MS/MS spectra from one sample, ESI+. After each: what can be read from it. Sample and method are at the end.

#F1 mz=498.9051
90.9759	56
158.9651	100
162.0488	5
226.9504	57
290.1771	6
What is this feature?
Likely salt cluster ion: C7H3O10F6Na6+. It comes off at 794 s.

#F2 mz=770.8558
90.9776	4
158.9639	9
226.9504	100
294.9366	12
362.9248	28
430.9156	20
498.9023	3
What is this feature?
Likely salt cluster ion: C11H7O18F6Na10+. A better scan would help confirm this. It comes off at 794 s.

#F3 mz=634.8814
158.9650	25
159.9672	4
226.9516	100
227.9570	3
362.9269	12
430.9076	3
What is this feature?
Reads as inorganic or metal-containing ion. It comes off at 794 s.

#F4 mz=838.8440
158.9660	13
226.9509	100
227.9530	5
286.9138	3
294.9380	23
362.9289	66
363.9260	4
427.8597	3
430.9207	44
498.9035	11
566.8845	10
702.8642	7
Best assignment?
Likely salt cluster ion: C12H8O20F6Na11+. It comes off at 794 s.

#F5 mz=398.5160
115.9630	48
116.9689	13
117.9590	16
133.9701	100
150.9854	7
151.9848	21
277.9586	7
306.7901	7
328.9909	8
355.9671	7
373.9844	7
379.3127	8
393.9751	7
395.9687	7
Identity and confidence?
Reads as inorganic or metal-containing ion. A better scan would help confirm this. It comes off at 809 s.

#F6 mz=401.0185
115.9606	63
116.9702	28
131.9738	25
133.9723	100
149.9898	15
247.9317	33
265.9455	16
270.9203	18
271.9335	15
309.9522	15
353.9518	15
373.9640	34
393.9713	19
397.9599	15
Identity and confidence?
Reads as inorganic or metal-containing ion. A better scan would help confirm this. It comes off at 813 s.

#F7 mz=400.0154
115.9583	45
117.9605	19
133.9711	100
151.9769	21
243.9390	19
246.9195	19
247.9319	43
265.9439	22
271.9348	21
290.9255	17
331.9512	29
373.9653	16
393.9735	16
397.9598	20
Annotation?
Reads as inorganic or metal-containing ion. It comes off at 825 s.

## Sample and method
Acquired on: maXis
Time: 1 h
Treatment: Cholic acid
Setting: bioreactor
Dataset: Bile Acid Bioreactor Samples
